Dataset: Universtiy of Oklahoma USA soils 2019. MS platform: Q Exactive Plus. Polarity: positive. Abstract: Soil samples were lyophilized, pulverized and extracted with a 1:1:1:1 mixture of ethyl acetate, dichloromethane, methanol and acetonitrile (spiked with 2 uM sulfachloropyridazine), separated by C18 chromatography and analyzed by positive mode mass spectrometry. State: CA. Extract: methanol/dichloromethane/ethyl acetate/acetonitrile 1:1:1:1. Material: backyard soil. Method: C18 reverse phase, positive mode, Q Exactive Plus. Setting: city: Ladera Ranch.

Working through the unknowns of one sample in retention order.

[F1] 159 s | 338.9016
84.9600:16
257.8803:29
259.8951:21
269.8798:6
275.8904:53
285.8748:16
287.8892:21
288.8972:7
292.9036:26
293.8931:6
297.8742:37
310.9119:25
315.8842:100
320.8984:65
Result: Likely inorganic or metal-containing ion.

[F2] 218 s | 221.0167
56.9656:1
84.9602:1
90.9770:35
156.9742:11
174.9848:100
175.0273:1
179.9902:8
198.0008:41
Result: Likely inorganic or metal-containing ion.

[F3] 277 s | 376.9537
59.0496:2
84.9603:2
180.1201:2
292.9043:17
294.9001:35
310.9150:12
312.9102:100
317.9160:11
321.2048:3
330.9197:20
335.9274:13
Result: Likely inorganic or metal-containing ion.

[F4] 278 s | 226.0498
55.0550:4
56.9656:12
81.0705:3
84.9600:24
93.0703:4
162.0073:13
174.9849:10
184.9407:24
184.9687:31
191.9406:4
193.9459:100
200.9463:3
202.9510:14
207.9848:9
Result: Likely inorganic or metal-containing ion.

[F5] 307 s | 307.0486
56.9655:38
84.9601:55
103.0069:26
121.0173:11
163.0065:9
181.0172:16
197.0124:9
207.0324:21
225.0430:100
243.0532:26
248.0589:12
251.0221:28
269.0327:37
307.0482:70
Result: Likely metal adduct ion.

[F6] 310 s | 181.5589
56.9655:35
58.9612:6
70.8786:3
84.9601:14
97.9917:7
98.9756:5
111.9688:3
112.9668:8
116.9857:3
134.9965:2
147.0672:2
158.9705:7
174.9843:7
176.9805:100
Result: Likely inorganic or metal-containing ion.

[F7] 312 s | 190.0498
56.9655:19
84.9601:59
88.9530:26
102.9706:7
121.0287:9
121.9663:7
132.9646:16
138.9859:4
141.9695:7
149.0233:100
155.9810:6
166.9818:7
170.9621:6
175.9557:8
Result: Best ion formula, uncertain: C10H8NO3+. Some main peaks are unassigned, so the spectrum may be mixed.

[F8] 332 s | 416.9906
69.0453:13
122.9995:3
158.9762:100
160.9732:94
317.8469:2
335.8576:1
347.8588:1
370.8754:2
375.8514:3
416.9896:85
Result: Likely inorganic or metal-containing ion.

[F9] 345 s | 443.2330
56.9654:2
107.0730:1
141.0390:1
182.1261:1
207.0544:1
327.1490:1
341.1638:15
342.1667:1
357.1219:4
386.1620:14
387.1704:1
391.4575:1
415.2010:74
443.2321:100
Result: Best ion formula, uncertain: C28H31N2O3+.
Peak formulas, by exact mass: 443.2321 = precursor | 415.2010 = C26H27N2O3+ loss of C2H4 | 386.1620 = C24H22N2O3+•

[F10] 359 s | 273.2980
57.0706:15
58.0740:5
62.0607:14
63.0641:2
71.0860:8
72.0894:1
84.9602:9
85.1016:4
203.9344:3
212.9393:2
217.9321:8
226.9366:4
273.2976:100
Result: Likely formula C17H37NO ([M+H]+, ion C17H38NO+). What was isolated is the M+1 isotope of that ion.

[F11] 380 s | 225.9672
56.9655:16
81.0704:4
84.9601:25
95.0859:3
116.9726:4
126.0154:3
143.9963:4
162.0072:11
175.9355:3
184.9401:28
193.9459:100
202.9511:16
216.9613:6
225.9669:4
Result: Likely inorganic or metal-containing ion.

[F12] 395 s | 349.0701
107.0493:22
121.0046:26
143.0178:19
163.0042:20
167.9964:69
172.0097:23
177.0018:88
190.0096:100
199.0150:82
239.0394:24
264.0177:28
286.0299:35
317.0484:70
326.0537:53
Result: Fragments with one fitting formula: 107.0493 C7H7O+. No confident formula. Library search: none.

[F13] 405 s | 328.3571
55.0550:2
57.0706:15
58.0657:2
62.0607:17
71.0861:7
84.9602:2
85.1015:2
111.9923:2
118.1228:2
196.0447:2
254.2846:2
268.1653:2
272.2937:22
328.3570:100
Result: Likely formula C21H45NO ([M+H]+, ion C21H46NO+). Class: Organonitrogen compounds.
Peak formulas, by exact mass: 328.3570 = precursor | 254.2846 = C17H36N+ loss of C4H10O | 118.1228 = C6H16NO+ | 85.1015 = C6H13+ | 71.0861 = C5H11+ | 62.0607 = C2H8NO+ | 58.0657 = C3H8N+ | 57.0706 = C4H9+ | 55.0550 = C4H7+

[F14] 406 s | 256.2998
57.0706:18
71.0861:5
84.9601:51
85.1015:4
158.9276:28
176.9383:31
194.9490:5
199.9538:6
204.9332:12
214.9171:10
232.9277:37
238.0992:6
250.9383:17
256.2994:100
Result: Composition C17H38N+; not identified further. Some main peaks are unassigned, so the spectrum may be mixed.

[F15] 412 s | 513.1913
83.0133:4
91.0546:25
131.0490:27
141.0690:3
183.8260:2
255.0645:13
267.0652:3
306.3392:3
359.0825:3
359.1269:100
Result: Likely formula C31H28O7 ([M+H]+, ion C31H29O7+).
